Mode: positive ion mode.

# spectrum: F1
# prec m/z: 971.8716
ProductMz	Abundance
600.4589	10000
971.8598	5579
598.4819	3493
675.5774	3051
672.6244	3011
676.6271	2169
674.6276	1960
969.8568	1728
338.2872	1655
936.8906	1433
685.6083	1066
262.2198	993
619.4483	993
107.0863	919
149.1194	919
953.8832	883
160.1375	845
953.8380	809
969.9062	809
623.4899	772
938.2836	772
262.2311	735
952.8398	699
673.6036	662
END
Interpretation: Composition C61H115N2O6+; not identified further. This ion alone may not settle the call. RT = 9.9 min Energy setting: 20.

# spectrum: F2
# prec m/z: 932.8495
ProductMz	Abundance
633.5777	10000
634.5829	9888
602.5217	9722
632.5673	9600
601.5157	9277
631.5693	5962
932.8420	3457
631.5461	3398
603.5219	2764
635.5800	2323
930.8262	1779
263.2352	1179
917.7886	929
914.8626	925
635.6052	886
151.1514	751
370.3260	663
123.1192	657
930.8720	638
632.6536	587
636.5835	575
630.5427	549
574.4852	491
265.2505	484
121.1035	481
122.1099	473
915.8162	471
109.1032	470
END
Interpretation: Composition C59H112NO6+; not identified further. The selected precursor is its M+2 isotope peak. RT = 9.9 min Energy setting: 20.

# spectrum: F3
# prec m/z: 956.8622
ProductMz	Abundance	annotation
659.5907	10000
629.5483	7729	C41H73O4+
601.5215	6475	C39H69O4+
657.5827	6172	C43H77O4+
956.8586	4333	C61H114NO6+ (precursor)
630.5508	3691
660.6003	3528
602.5170	3132	C38H68NO4+
658.5923	2299	C43H78O4+•
939.8395	1917	C61H111O6+ loss of NH3
631.5533	1417
657.5479	1354	C42H73O5+
658.5692	1139
602.4978	1088
321.3136	941	C22H41O+
602.5451	898
603.5170	839
632.5728	737
263.2494	520
685.6005	479
573.4878	457	C37H65O4+
265.2405	421
293.2907	387
661.5849	378
109.1019	376
339.2863	376
661.6129	373
940.8406	369
END
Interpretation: Composition C61H114NO6+; not identified further. Likely class: Glycerolipids. Estimated probability 1.00. RT = 9.8 min Energy setting: 20.

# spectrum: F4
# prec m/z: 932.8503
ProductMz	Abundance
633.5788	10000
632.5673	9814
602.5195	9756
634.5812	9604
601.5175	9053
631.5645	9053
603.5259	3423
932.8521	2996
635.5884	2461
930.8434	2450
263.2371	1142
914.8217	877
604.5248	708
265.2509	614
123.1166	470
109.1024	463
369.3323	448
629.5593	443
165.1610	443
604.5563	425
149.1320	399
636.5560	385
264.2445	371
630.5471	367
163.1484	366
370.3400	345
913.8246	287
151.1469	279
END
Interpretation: Composition C59H112NO6+; not identified further. Likely class: Glycerolipids. The selected precursor is its M+2 isotope peak. Estimated probability 0.95. RT = 9.8 min Energy setting: 20.

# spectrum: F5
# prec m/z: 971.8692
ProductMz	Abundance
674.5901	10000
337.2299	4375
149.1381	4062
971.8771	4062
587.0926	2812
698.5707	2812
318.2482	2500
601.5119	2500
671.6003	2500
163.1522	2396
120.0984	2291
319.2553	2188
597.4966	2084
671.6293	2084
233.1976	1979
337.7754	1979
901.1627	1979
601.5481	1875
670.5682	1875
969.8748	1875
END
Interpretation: Ion formula probably C61H115N2O6+. This ion alone may not settle the call. RT = 9.8 min Energy setting: 20.

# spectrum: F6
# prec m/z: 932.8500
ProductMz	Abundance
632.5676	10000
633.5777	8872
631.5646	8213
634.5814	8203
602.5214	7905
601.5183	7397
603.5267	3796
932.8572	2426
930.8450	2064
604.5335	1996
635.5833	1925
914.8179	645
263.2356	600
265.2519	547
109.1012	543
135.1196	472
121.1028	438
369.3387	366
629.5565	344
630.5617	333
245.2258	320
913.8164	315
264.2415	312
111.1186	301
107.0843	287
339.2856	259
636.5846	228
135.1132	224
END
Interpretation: Composition C59H112NO6+; not identified further. The selected precursor is its M+2 isotope peak. RT = 9.8 min Energy setting: 20.

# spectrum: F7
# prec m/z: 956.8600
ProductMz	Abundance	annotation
659.5875	10000	C42H77NO4+•
657.5752	8511
601.5122	6353
660.6023	5688	C43H80O4+•
956.8608	5420	C61H114NO6+ (precursor)
658.5789	4482	C42H76NO4+
629.5620	3625
602.5215	3013
629.5327	2402
599.4979	2186
630.5664	1603
660.5679	1525	C42H76O5+•
630.5370	1486
659.6282	1447
261.2191	1052
631.5756	1015
661.5977	999
685.6342	923	C42H85O6+
683.6061	916
573.4792	914
662.6133	879
109.0980	848
940.8694	799
273.2656	794
317.2384	706
123.1191	693
940.8279	609	C60H110NO6+ loss of CH4
611.3636	603
END
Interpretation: Composition C61H114NO6+; not identified further. Likely class: Glycerolipids. This scan alone may not settle the call. Estimated probability 0.95. RT = 9.9 min Energy setting: 20.

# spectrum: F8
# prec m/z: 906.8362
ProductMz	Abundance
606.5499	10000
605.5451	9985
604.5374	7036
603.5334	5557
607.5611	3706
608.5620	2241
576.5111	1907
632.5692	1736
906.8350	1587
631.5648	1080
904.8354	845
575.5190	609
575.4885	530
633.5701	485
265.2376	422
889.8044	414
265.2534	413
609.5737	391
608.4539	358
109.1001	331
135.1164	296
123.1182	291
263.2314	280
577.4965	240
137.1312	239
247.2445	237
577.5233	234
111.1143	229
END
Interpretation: Composition C57H110NO6+; not identified further. The selected precursor is its M+2 isotope peak. RT = 9.8 min Energy setting: 20.

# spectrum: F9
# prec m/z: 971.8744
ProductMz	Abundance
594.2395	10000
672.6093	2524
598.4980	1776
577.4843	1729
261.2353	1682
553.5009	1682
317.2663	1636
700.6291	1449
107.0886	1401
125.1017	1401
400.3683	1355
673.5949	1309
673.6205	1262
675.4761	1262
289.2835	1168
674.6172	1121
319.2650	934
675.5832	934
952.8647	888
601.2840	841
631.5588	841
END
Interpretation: Ion formula probably C61H115N2O6+. This ion alone may not settle the call. RT = 9.9 min Energy setting: 20.

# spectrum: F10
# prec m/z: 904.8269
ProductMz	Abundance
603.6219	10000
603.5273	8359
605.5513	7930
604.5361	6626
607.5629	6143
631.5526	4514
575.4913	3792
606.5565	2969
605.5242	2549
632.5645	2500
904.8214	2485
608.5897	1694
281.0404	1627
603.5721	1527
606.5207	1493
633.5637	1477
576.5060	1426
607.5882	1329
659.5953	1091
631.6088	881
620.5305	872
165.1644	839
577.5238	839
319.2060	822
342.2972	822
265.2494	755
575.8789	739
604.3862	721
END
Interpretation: Composition C57H110NO6+; not identified further. RT = 9.9 min Energy setting: 20.

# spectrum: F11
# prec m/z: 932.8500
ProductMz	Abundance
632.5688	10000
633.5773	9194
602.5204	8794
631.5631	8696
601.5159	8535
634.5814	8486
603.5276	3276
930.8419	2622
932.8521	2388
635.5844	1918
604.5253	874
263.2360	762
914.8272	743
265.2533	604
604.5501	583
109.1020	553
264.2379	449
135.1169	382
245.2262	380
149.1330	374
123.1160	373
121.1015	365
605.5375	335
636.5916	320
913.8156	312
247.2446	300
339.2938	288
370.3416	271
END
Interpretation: Composition C59H112NO6+; not identified further. The selected precursor is its M+2 isotope peak. RT = 9.8 min Energy setting: 20.

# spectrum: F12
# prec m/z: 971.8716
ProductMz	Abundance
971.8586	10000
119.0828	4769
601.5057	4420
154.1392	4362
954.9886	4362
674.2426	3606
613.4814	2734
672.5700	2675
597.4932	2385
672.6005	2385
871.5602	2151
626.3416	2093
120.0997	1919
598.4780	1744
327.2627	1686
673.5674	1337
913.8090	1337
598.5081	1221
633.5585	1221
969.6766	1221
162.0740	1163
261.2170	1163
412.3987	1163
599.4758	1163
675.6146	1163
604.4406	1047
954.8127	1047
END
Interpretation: Composition C61H115N2O6+; not identified further. This ion alone may not settle the call. RT = 9.9 min Energy setting: 20.

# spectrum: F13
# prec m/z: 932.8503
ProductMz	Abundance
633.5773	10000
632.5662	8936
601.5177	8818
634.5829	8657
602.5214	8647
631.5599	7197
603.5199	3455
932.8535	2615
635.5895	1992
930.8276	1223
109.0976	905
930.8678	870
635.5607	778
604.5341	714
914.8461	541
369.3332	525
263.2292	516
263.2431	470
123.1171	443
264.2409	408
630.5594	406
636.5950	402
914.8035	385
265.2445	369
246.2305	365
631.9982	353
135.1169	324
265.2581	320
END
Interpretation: Composition C59H112NO6+; not identified further. The selected precursor is its M+2 isotope peak. RT = 9.9 min Energy setting: 20.

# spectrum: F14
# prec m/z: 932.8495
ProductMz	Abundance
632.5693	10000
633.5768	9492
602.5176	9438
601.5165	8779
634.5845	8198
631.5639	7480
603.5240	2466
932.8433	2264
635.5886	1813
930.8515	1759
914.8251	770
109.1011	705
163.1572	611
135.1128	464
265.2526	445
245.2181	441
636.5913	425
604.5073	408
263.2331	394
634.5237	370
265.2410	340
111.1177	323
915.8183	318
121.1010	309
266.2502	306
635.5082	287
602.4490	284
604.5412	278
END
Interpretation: Composition C59H112NO6+; not identified further. The selected precursor is its M+2 isotope peak. RT = 9.9 min Energy setting: 20.

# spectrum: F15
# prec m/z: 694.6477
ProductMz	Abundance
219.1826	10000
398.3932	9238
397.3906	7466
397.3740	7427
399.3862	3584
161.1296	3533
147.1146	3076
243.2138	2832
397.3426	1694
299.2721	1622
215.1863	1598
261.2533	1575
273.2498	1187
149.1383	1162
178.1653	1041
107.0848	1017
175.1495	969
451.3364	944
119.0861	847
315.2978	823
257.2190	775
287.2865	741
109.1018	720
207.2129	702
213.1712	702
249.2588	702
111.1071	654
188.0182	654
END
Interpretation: Composition C47H84NO2+; not identified further. RT = 9.8 min Energy setting: 20.

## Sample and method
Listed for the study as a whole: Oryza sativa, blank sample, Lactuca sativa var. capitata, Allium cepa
Acquired on: Waters Xevo G2 Q-Tof
Sample metadata: organism: Brassica napus; tissue: seed; cultivar: Kizakino natane
Title: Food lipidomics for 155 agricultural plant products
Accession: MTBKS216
